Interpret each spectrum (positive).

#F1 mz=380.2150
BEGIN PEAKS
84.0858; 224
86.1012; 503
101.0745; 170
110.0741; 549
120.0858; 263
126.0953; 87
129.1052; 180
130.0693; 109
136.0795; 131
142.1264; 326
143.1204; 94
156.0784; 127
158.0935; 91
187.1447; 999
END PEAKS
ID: Tentative composition C19H30N3O5+. A better scan would help confirm this. RT 3.6 min.

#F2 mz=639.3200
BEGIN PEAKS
116.0745; 287
120.0844; 238
218.1036; 251 [C9H16NO5+]
236.1127; 244 [C9H18NO6+]
251.1387; 229 [C13H19N2O3+]
263.1379; 999
265.1544; 411 [C14H21N2O3+]
279.1337; 348 [C14H19N2O4+]
293.1477; 320
295.1652; 714 [C15H23N2O4+]
313.1756; 587 [C15H25N2O5+]
323.1583; 539
331.1860; 450 [C15H27N2O6+]
341.1697; 325
END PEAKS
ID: Tentative composition C30H47N4O11+. RT 3.7 min.
Candidates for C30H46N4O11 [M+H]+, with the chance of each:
- CC(C)CC(NC(=O)C(NCC(=O)C(O)C(O)C(O)CO)C(C)O)C(=O)NC(Cc1ccccc1)C(=O)N1CCCC1C(=O)O (in silico) (14%)
- other (86%)

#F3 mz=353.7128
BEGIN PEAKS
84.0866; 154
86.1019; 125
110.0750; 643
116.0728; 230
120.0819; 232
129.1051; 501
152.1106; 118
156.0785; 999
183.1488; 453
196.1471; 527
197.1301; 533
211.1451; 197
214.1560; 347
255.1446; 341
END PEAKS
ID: Low-mass fragments fit 120.0819 C8H10N+. RT 3.9 min.

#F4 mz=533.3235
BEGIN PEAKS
126.0252; 785 [C5H6N2S+•]
147.1190; 344
161.1337; 250 [C12H17+]
175.1504; 212
208.0626; 428 [C13H8N2O+•]
319.2360; 332
337.2496; 948 [C19H33N2O3+ (loss of C7H16O4S)]
338.2519; 214
355.2613; 477 [C19H35N2O4+ (loss of C7H14O3S)]
356.2670; 211
462.2650; 999
480.2740; 460
518.2244; 998
519.2252; 348
END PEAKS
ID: C26H49N2O7S+; most likely C26H45NO7S as [M+NH4]+. No structure assigned. Class: Steroids and steroid derivatives. RT 4.0 min.
Candidates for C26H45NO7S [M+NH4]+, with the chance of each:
- taurohyocholic acid, CC(CCC(=O)NCCS(=O)(=O)O)C1CCC2C3C(O)C(O)C4CC(O)CCC4(C)C3CCC12C (30%)
- CC(CCC(=O)NCCS(=O)(=O)O)C1CCC2C3(O)CCC4CC(O)CCC4(C)C3CC(O)C12C (15%)
- CC(CCC(=O)NCCS(=O)(=O)O)C1CCC2C3C(O)CC4CC(O)CCC4(C)C3(O)CCC12C (3%)
- other (52%)

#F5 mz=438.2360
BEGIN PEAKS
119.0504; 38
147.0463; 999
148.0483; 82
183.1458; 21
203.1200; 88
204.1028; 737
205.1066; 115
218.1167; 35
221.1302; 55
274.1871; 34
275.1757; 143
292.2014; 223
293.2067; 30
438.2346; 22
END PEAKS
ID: [M+H]+ of C25H31N3O4, probably Dicoumaroyl Spermidine, O=C(C=Cc1ccc(O)cc1)NCCCCNCCCNC(=O)C=Cc1ccc(O)cc1. RT 4.0 min.

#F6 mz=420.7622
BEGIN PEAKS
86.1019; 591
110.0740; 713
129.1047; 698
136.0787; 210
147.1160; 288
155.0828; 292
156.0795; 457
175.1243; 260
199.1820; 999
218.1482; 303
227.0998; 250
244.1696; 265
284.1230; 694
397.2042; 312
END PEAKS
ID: No annotation. RT 3.9 min.

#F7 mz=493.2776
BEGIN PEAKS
98.1015; 57
119.0528; 115
120.0598; 101
155.1204; 290
212.1778; 61
214.1904; 70
229.2027; 216 [C11H25N4O+]
251.0702; 291 [C16H11O3+]
253.0841; 59
265.0855; 999
266.0884; 160
322.1434; 87
464.2527; 66
493.2793; 516 [precursor]
END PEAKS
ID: Tentative composition C28H37N4O4+. A better scan would help confirm this. RT 3.5 min.
Candidates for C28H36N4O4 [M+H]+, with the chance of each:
- O=C1C2c3cc(ccc3OC2c2ccc(O)cc2)C2CC(O)=NCCCN1CCCCNCCCN2 (17%)
- O=C1CC2NCCCNCCCCN(CCCN1)C(=O)C=Cc1ccc(O)c(c1)Oc1ccc2cc1 (10%)
- O=C1CC2NCCCNCCCCN(CCCN1)C(=O)C1c3c(cccc32)OC1c1ccc(O)cc1 (9%)
- other (64%)

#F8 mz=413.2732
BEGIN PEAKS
84.0851; 175
86.1007; 426
110.0731; 242
116.0749; 491
120.0840; 155
129.1063; 296
143.1230; 227
156.0770; 226 [C6H10N3O2+]
157.1348; 896 [C8H17N2O+]
183.1490; 173 [C10H19N2O+]
185.1294; 554 [C9H17N2O2+]
197.1264; 172
199.1831; 154
229.1541; 999 [C11H21N2O3+ (loss of C9H16N2O2)]
END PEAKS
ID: Tentative composition C20H37N4O5+. RT 3.6 min.

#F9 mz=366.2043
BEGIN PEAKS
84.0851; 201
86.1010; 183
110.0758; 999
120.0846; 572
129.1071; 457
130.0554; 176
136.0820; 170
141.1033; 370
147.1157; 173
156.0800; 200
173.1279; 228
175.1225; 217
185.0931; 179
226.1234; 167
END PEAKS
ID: Low-mass fragments fit 141.1033 C7H13N2O+. RT 3.7 min.

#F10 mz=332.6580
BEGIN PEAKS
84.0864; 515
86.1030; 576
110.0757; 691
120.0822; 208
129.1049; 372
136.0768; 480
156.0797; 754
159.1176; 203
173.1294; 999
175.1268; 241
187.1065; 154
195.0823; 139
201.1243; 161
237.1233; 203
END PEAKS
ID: Unassigned. RT 3.5 min.

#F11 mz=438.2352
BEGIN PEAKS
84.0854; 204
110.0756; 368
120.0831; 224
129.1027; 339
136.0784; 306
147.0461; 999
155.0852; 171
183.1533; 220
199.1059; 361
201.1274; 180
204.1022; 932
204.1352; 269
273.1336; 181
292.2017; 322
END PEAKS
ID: Tentative composition C25H32N3O4+. RT 3.7 min.

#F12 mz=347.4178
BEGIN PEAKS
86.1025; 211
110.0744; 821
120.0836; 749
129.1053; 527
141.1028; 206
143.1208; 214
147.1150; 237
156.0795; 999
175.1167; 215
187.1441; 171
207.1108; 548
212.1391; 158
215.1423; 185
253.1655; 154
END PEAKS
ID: Low-mass fragments fit 141.1028 C7H13N2O+. RT 3.9 min.

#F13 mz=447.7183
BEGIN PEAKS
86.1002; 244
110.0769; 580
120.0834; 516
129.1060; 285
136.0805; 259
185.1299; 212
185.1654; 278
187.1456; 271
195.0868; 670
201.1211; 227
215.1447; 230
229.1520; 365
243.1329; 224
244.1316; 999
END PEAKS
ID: Not annotated. RT 3.7 min.

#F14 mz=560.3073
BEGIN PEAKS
86.1026; 327
104.0571; 232
116.0741; 385
120.0834; 326
162.0564; 753 [C9H8NO2+]
173.1286; 344 [C8H17N2O2+]
183.1146; 849
201.1245; 625 [C9H17N2O3+]
215.1397; 275 [C10H19N2O3+]
217.1364; 312
229.1546; 247 [C11H21N2O3+]
247.1109; 412
296.1971; 999 [C15H26N3O3+]
314.2047; 309 [C10H28N5O6+]
END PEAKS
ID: Tentative composition C25H46N5O7S+. RT 3.7 min.

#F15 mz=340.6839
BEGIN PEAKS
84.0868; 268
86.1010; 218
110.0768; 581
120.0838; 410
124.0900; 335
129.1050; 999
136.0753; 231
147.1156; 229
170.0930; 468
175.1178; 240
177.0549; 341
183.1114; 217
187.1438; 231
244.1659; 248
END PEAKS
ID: Not annotated. RT 3.9 min.

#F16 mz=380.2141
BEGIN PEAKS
84.0863; 117
86.1030; 172
101.0766; 121
110.0747; 248
129.1051; 210
136.0800; 180
156.0780; 305 [C6H10N3O2+]
173.1296; 140 [C8H17N2O2+]
175.1184; 111
187.1118; 118 [C13H15O+ (loss of C6H15N3O4)]
187.1453; 999 [C9H19N2O2+ (loss of C10H11NO3)]
188.1508; 159
201.1228; 102 [C9H17N2O3+ (loss of C10H13NO2)]
215.1387; 176 [C10H19N2O3+ (loss of C9H11NO2)]
END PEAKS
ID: [M+H]+ of C19H29N3O5; a weak lead is Thr-Ile-Phe, CCC(C)C(NC(=O)C(N)C(C)O)C(=O)NC(Cc1ccccc1)C(=O)O or something close to it. A better scan would help confirm this. RT 3.5 min.
Candidates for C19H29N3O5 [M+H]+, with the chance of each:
- Thr-Ile-Phe, CCC(C)C(NC(=O)C(N)C(C)O)C(=O)NC(Cc1ccccc1)C(=O)O (7%)
- Ile-Thr-Phe, CCC(C)C(N)C(=O)NC(C(=O)NC(Cc1ccccc1)C(=O)O)C(C)O (4%)
- Leu-Thr-Phe, CC(C)CC(N)C(=O)NC(C(=O)NC(Cc1ccccc1)C(=O)O)C(C)O (4%)
- Thr-Leu-Phe, CC(C)CC(NC(=O)C(N)C(C)O)C(=O)NC(Cc1ccccc1)C(=O)O (3%)
- other (82%)

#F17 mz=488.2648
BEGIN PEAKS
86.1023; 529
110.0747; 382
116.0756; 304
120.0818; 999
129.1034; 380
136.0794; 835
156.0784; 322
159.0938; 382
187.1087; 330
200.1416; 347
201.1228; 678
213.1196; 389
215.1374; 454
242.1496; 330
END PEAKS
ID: Low-mass fragments fit 129.1034 C6H13N2O+, 120.0818 C8H10N+. RT 3.5 min.

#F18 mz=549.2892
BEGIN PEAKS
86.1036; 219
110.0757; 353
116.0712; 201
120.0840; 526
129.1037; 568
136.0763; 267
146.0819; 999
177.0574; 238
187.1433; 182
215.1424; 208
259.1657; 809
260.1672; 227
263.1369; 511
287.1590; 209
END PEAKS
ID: Low-mass fragments fit 146.0819 C6H12NO3+, 136.0763 C8H10NO+, 116.0712 C5H10NO2+. RT 3.7 min.

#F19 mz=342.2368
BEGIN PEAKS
86.1009; 204
110.0746; 368
116.0748; 136
120.0838; 204
129.1044; 259
136.0780; 212
156.0782; 172
183.1514; 392
185.1645; 299 [C10H21N2O+ (loss of C7H11NO3)]
187.1457; 123 [C9H19N2O2+ (loss of C8H13NO2)]
201.1273; 128 [C14H17O+ (loss of C3H15N3O3)]
229.1540; 999 [C11H21N2O3+ (loss of C6H11NO)]
231.1618; 123 [C15H21NO+•]
244.1646; 139
END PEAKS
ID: C17H32N3O4+; most likely C17H31N3O4 as [M+H]+. No structure assigned. RT 3.5 min.
Candidates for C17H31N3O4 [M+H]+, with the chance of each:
- diprotin A, CCC(C)C(N)C(=O)N1CCCC1C(=O)NC(C(=O)O)C(C)CC (9%)
- Leu-Leu-Pro, CC(C)CC(N)C(=O)NC(CC(C)C)C(=O)N1CCCC1C(=O)O (7%)
- Ile-Ile-Pro, CCC(C)C(N)C(=O)NC(C(=O)N1CCCC1C(=O)O)C(C)CC (4%)
- Leu-Pro-Ile, CCC(C)C(NC(=O)C1CCCN1C(=O)C(N)CC(C)C)C(=O)O (3%)
- other (77%)

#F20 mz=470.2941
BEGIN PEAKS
84.0862; 111
86.1018; 256
110.0754; 215
116.0751; 237
120.0847; 113
129.1049; 185
141.0679; 105
169.1359; 130
196.1443; 504 [C10H18N3O+]
197.1281; 699 [C10H17N2O2+]
214.1552; 999 [C10H20N3O2+]
224.1387; 295 [C11H18N3O2+]
229.1533; 209
242.1513; 249 [C11H20N3O3+]
END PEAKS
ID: Tentative composition C22H40N5O6+. RT 3.7 min.
Candidates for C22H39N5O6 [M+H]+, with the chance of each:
- Gln-Leu-Leu-Pro, CC(C)CC(NC(=O)C(N)CCC(N)=O)C(=O)NC(CC(C)C)C(=O)N1CCCC1C(=O)O (17%)
- other (83%)

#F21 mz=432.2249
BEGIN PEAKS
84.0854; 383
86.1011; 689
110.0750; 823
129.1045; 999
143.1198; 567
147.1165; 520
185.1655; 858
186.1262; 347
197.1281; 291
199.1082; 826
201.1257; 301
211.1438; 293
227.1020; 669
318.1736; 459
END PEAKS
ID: Low-mass fragments fit 147.1165 C11H15+. RT 3.8 min.

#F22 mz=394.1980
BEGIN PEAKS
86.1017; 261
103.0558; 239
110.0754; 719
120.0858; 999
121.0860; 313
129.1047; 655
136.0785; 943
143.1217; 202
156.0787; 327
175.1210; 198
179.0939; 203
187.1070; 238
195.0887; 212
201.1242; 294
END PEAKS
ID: Low-mass fragments fit 121.0860 C5H13O3+. RT 3.5 min.

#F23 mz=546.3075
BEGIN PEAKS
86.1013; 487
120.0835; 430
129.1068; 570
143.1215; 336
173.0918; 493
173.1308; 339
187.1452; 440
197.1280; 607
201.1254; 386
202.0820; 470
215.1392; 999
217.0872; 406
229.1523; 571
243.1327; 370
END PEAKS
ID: Low-mass fragments fit 173.0918 C7H13N2O3+. RT 3.5 min.

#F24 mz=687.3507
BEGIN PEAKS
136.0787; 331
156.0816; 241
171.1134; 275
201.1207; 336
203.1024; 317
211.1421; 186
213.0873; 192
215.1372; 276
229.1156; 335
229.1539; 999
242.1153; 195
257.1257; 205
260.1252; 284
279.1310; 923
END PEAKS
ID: Low-mass fragments fit 156.0816 C11H10N+. RT 3.6 min.

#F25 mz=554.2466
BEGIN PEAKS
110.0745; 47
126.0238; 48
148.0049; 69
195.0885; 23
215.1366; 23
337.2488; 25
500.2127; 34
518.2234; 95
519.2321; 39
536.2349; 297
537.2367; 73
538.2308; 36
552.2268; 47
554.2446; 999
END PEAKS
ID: Formula candidates: C27H35F3N3O6+, score 0.11. RT 4.0 min.

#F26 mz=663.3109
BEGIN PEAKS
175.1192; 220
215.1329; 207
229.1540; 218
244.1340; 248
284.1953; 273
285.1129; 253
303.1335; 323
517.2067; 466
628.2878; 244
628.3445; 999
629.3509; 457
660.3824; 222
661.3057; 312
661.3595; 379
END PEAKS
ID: Unassigned. RT 3.7 min.

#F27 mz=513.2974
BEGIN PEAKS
110.0759; 170
126.0253; 150 [C5H6N2S+•]
129.1045; 215
143.1207; 140
158.0965; 105 [C11H12N+]
197.1288; 110 [C10H17N2O2+]
201.1227; 182 [C9H17N2O3+]
263.1362; 140
335.2335; 115 [C19H31N2O3+ (loss of C7H14O3S)]
370.2699; 579 [C25H38S+•]
388.2798; 334 [C25H40OS+•]
495.2866; 493
496.2898; 218
513.2974; 999 [precursor]
END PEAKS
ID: Tentative composition C26H45N2O6S+. RT 3.8 min.

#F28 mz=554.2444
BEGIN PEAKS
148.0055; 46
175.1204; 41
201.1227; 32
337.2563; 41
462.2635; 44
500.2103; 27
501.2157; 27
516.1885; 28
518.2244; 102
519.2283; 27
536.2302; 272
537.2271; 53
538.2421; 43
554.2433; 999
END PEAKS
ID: No annotation. RT 4.0 min.

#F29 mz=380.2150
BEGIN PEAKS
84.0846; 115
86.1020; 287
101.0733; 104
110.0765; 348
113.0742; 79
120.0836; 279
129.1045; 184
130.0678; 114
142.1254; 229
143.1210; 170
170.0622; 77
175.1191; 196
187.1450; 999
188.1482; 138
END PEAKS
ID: Tentative composition C19H30N3O5+. Some main peaks are unassigned, so the spectrum may be mixed. RT 3.7 min.

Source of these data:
Species: Mus musculus
Mass spectrometer: maXis 4G
Extract: methanol-water (7:3)
Material: jejunum
Treatment: PLT bile acid gavage
Title: Bile acids gavage experiment
